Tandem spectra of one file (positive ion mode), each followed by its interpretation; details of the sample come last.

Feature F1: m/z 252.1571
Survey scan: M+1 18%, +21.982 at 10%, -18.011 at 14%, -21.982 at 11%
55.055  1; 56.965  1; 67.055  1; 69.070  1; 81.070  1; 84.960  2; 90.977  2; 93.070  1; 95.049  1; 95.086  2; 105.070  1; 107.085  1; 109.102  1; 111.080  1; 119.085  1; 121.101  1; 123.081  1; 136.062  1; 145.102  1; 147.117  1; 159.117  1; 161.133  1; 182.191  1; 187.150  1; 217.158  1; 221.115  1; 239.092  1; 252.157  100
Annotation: Ion formula probably C12H23NNaO3+. This ion alone may not settle the call. Observed at 366 s. Energy setting: 40.
Fragment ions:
252.157 = C12H23NNaO3+ precursor
221.115 = C11H18NaO3+ (loss of CH5N)
161.133 = C12H17+ (loss of H6NNaO3)
159.117 = C12H15+ (loss of H8NNaO3)
147.117 = C11H15+ (loss of CH8NNaO3)
145.102 = C11H13+ (loss of CH10NNaO3)
123.081 = C8H11O+ (loss of C4H12NNaO2)
121.101 = C9H13+ (loss of C3H10NNaO3)
119.085 = C9H11+ (loss of C3H12NNaO3)
111.080 = C7H11O+ (loss of C5H12NNaO2)
109.102 = C8H13+ (loss of C4H10NNaO3)
107.085 = C8H11+ (loss of C4H12NNaO3)
105.070 = C8H9+ (loss of C4H14NNaO3)
95.086 = C7H11+ (loss of C5H12NNaO3)
95.049 = C6H7O+ (loss of C6H16NNaO2)
93.070 = C7H9+ (loss of C5H14NNaO3)
81.070 = C6H9+ (loss of C6H14NNaO3)
69.070 = C5H9+ (loss of C7H14NNaO3)
67.055 = C5H7+ (loss of C7H16NNaO3)
55.055 = C4H7+ (loss of C8H16NNaO3)

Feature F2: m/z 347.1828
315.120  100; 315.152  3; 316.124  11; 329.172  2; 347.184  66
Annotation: Ion formula probably C18H28NaO5+. This ion alone may not settle the call. The spectrum may be mixed. Observed at 365 s. Energy setting: 40.

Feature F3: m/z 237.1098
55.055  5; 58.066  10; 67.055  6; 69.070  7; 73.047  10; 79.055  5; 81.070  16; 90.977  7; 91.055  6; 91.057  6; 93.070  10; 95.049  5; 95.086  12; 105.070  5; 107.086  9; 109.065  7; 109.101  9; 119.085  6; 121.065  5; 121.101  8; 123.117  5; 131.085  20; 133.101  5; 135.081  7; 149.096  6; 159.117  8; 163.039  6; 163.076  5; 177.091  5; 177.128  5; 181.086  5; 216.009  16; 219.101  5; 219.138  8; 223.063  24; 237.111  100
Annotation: Likely formula C11H18O4 ([M+Na]+, ion C11H18NaO4+). The spectrum may be mixed. Observed at 366 s. Energy setting: 40.
Fragment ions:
237.111 = C11H18NaO4+ precursor
181.086 = C10H13O3+ (loss of CH5NaO)
177.091 = C11H13O2+ (loss of H5NaO2)
163.076 = C10H11O2+ (loss of CH7NaO2)
149.096 = C10H13O+ (loss of CH5NaO3)
135.081 = C9H11O+ (loss of C2H7NaO3)
133.101 = C10H13+ (loss of CH5NaO4)
131.085 = C10H11+ (loss of CH7NaO4)
123.117 = C9H15+ (loss of C2H3NaO4)
121.101 = C9H13+ (loss of C2H5NaO4)
121.065 = C8H9O+ (loss of C3H9NaO3)
119.085 = C9H11+ (loss of C2H7NaO4)
109.101 = C8H13+ (loss of C3H5NaO4)
109.065 = C7H9O+ (loss of C4H9NaO3)
107.086 = C8H11+ (loss of C3H7NaO4)
105.070 = C8H9+ (loss of C3H9NaO4)
95.086 = C7H11+ (loss of C4H7NaO4)
95.049 = C6H7O+ (loss of C5H11NaO3)
93.070 = C7H9+ (loss of C4H9NaO4)
91.055 = C7H7+ (loss of C4H11NaO4)
81.070 = C6H9+ (loss of C5H9NaO4)
79.055 = C6H7+ (loss of C5H11NaO4)
69.070 = C5H9+ (loss of C6H9NaO4)
67.055 = C5H7+ (loss of C6H11NaO4)
55.055 = C4H7+ (loss of C7H11NaO4)

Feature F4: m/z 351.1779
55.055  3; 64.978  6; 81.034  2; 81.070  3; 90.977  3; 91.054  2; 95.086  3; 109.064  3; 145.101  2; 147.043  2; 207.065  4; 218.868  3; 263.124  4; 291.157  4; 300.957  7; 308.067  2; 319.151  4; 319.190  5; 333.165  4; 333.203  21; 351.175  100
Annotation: Ion formula probably C17H28NaO6+. The spectrum may be mixed. Observed at 365 s. Energy setting: 40.

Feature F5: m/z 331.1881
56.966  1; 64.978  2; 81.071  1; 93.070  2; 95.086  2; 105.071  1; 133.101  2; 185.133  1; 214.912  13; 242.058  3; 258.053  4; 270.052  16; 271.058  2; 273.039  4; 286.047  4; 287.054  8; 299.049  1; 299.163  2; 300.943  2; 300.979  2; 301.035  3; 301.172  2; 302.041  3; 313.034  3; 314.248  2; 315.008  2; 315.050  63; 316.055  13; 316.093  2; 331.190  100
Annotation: Ion formula probably C18H28NaO4+. This scan alone may not settle the call. The spectrum may be mixed. Observed at 365 s. Energy setting: 40.

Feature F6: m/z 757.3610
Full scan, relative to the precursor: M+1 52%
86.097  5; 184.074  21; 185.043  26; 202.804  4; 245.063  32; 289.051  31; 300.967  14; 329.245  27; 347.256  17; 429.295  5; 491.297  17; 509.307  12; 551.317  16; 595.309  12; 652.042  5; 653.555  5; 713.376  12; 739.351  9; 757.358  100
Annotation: Precursor loses H2O to 739.351, C6H10O5 to 595.309. Low-mass fragments fit 86.097 C5H12N+. No confident formula. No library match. Observed at 364 s. Energy setting: 40.

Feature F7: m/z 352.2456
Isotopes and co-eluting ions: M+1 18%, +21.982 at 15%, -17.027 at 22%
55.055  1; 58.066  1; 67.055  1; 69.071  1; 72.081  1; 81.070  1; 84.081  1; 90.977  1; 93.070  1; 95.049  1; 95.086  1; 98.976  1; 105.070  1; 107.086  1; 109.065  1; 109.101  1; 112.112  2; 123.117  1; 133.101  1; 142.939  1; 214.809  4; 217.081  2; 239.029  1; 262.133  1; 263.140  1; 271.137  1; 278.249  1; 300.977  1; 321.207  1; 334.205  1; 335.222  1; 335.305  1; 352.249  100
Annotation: Low-mass fragments fit 133.101 C10H13+, 123.117 C9H15+, 112.112 C7H14N+, 109.101 C8H13+, 109.065 C7H9O+, 107.086 C8H11+, 105.070 C8H9+, 95.086 C7H11+, 93.070 C7H9+, 84.081 C5H10N+, 81.070 C6H9+, 72.081 C4H10N+, 69.071 C5H9+, 67.055 C5H7+, 58.066 C3H8N+, 55.055 C4H7+. Commonly read as 84.081 (lysine or pipecolate immonium), though other structures fit. No confident formula. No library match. Observed at 366 s. Energy setting: 40.

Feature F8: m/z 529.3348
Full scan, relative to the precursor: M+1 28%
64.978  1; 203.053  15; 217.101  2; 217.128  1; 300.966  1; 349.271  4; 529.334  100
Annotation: Ion formula probably C26H50NaO9+. Observed at 366 s. Energy setting: 40.
Fragment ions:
529.334 = C26H50NaO9+ precursor
349.271 = C20H38NaO3+ (loss of C6H12O6)
217.101 = C17H13+
203.053 = C6H12NaO6+

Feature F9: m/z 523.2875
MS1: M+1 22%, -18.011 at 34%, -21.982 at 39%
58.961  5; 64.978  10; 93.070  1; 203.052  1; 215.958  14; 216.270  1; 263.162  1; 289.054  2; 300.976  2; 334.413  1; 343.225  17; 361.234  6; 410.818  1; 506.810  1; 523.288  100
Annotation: Ion formula probably C26H44NaO9+. This scan alone may not settle the call. Observed at 365 s. Energy setting: 40.

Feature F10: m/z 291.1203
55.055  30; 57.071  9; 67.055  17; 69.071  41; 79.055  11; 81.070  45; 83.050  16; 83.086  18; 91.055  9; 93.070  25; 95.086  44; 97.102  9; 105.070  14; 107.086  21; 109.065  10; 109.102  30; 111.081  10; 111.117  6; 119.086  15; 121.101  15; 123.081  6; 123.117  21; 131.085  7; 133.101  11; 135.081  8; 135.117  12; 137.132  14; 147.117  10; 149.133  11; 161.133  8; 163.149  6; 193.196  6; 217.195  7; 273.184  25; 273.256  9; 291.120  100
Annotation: Likely formula C14H20O5 ([M+Na]+, ion C14H20NaO5+). The spectrum may be mixed. Observed at 365 s. Energy setting: 40.
Fragment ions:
291.120 = C14H20NaO5+ precursor
163.149 = C12H19+ (loss of C2HNaO5)
161.133 = C12H17+ (loss of C2H3NaO5)
149.133 = C11H17+ (loss of C3H3NaO5)
147.117 = C11H15+ (loss of C3H5NaO5)
137.132 = C10H17+ (loss of C4H3NaO5)
135.117 = C10H15+ (loss of C4H5NaO5)
135.081 = C9H11O+ (loss of C5H9NaO4)
133.101 = C10H13+ (loss of C4H7NaO5)
131.085 = C10H11+ (loss of C4H9NaO5)
123.117 = C9H15+ (loss of C5H5NaO5)
123.081 = C8H11O+ (loss of C6H9NaO4)
121.101 = C9H13+ (loss of C5H7NaO5)
119.086 = C9H11+ (loss of C5H9NaO5)
111.117 = C8H15+ (loss of C6H5NaO5)
111.081 = C7H11O+ (loss of C7H9NaO4)
109.102 = C8H13+ (loss of C6H7NaO5)
109.065 = C7H9O+ (loss of C7H11NaO4)
107.086 = C8H11+ (loss of C6H9NaO5)
105.070 = C8H9+ (loss of C6H11NaO5)
97.102 = C7H13+ (loss of C7H7NaO5)
95.086 = C7H11+ (loss of C7H9NaO5)
93.070 = C7H9+ (loss of C7H11NaO5)
91.055 = C7H7+
83.086 = C6H11+
83.050 = C5H7O+
81.070 = C6H9+
79.055 = C6H7+
69.071 = C5H9+
67.055 = C5H7+
57.071 = C4H9+
55.055 = C4H7+

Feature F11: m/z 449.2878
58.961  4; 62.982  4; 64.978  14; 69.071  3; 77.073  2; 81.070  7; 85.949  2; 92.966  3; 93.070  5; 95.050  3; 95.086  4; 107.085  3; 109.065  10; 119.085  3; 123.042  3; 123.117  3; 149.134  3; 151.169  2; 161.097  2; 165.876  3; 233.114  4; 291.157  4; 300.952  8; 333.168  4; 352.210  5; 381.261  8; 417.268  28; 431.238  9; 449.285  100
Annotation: Low-mass fragments fit 149.134 C11H17+, 123.117 C9H15+, 119.085 C9H11+, 107.085 C8H11+, 95.086 C7H11+, 95.050 C6H7O+, 93.070 C7H9+, 81.070 C6H9+, 69.071 C5H9+. No confident formula. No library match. The spectrum may be mixed. Observed at 366 s. Energy setting: 40.

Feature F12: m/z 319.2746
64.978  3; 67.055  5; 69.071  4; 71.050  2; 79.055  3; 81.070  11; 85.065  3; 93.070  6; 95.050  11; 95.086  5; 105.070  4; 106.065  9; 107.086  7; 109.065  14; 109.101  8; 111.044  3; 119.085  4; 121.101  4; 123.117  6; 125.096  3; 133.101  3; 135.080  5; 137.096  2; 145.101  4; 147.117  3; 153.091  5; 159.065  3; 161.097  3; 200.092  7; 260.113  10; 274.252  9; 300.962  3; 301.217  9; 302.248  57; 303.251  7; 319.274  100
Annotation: Ion formula probably C20H35N2O+. The spectrum may be mixed. Observed at 365 s. Energy setting: 40.
Fragment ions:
319.274 = C20H35N2O+ precursor
302.248 = C20H32NO+ (loss of NH3)
161.097 = C11H13O+ (loss of C9H22N2)
147.117 = C11H15+ (loss of C9H20N2O)
145.101 = C11H13+ (loss of C9H22N2O)
137.096 = C9H13O+ (loss of C11H22N2)
135.080 = C9H11O+ (loss of C11H24N2)
133.101 = C10H13+ (loss of C10H22N2O)
125.096 = C8H13O+ (loss of C12H22N2)
123.117 = C9H15+ (loss of C11H20N2O)
121.101 = C9H13+ (loss of C11H22N2O)
119.085 = C9H11+
109.101 = C8H13+
109.065 = C7H9O+
107.086 = C8H11+
106.065 = C7H8N+
105.070 = C8H9+
95.086 = C7H11+
95.050 = C6H7O+
93.070 = C7H9+
85.065 = C5H9O+
81.070 = C6H9+
79.055 = C6H7+
71.050 = C4H7O+
69.071 = C5H9+
67.055 = C5H7+
Candidates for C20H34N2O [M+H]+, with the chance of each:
CC1CC2(C)C(CCC3C4CCC(O)C4(C)CCC32)CC1=NN (10%)
CN1C(=O)CCC2(C)C3CCC4(C)C(CN)CCC4C3CCC12 (6%)
CC1CC(N)C2(C)CCC3C(CCC4N(C)C(=O)CCC34C)C12 (4%)
CC1CC2C3CCC4N(C)C(=O)CCC4(C)C3CCC2(C)C1N (4%)
none of these (76%)

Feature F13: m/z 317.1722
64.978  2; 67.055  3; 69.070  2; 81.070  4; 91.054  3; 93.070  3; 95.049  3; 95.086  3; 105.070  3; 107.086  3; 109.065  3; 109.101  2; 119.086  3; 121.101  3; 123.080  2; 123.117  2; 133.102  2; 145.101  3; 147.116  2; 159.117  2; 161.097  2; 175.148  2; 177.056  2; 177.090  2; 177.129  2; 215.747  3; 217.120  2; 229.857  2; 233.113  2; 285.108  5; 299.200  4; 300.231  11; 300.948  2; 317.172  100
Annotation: Ion formula probably C17H26NaO4+. This scan alone may not settle the call. The spectrum may be mixed. Observed at 365 s. Energy setting: 40.
Fragment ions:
317.172 = C17H26NaO4+ precursor
217.120 = C12H18NaO2+ (loss of C5H8O2)
177.129 = C12H17O+ (loss of C5H9NaO3)
177.090 = C9H14NaO2+ (loss of C8H12O2)
177.056 = C10H9O3+ (loss of C7H17NaO)
175.148 = C13H19+ (loss of C4H7NaO4)
161.097 = C11H13O+ (loss of C6H13NaO3)
159.117 = C12H15+ (loss of C5H11NaO4)
145.101 = C11H13+ (loss of C6H13NaO4)
133.102 = C10H13+ (loss of C7H13NaO4)
123.117 = C9H15+ (loss of C8H11NaO4)
123.080 = C8H11O+ (loss of C9H15NaO3)
121.101 = C9H13+ (loss of C8H13NaO4)
119.086 = C9H11+ (loss of C8H15NaO4)
109.101 = C8H13+
109.065 = C7H9O+
107.086 = C8H11+
105.070 = C8H9+
95.086 = C7H11+
95.049 = C6H7O+
93.070 = C7H9+
91.054 = C7H7+
81.070 = C6H9+
69.070 = C5H9+
67.055 = C5H7+

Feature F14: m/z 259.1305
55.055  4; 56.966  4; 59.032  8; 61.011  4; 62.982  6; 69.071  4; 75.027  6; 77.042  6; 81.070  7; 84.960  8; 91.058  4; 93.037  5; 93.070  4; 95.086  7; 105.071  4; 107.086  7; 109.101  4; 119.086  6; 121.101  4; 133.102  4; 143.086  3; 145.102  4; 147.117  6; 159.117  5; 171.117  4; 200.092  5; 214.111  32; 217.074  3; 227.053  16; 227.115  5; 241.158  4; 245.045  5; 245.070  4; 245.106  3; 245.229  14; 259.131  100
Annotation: Composition C14H20NaO3+; not identified further. This ion alone may not settle the call. The spectrum may be mixed. Observed at 365 s. Energy setting: 40.

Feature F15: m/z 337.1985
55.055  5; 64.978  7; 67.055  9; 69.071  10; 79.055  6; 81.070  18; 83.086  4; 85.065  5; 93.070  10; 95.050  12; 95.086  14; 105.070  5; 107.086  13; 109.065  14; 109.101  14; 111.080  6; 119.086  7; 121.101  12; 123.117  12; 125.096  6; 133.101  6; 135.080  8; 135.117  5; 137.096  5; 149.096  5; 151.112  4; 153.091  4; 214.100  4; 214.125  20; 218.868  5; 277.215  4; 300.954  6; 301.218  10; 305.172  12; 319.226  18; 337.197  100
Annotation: Precursor loses CH4O to 305.172. Low-mass fragments fit 135.117 C10H15+, 133.101 C10H13+, 123.117 C9H15+, 121.101 C9H13+, 119.086 C9H11+, 109.101 C8H13+, 109.065 C7H9O+, 107.086 C8H11+, 105.070 C8H9+, 95.086 C7H11+, 95.050 C6H7O+, 93.070 C7H9+, 85.065 C5H9O+, 83.086 C6H11+, 81.070 C6H9+, 79.055 C6H7+, 69.071 C5H9+, 67.055 C5H7+, 55.055 C4H7+. No confident formula. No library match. The spectrum may be mixed. Observed at 366 s. Energy setting: 40.

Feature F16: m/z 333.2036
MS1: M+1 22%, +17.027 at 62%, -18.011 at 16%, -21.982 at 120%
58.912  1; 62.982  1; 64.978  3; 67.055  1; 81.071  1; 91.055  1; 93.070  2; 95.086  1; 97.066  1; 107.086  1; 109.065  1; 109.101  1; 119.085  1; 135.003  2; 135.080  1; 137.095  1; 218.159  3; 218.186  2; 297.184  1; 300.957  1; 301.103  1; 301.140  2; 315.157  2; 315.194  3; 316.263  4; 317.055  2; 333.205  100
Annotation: Ion formula probably C18H30NaO4+. This scan alone may not settle the call. Observed at 364 s. Energy setting: 40.

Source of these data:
Organism: Triticum aestivum
MS platform: Thermo Q Exactive HF-X Orbitrap
Method: positive polarity, C18
Strain: Zhengmai 7698
Material: grain
Extract: 80% methanol
Sample: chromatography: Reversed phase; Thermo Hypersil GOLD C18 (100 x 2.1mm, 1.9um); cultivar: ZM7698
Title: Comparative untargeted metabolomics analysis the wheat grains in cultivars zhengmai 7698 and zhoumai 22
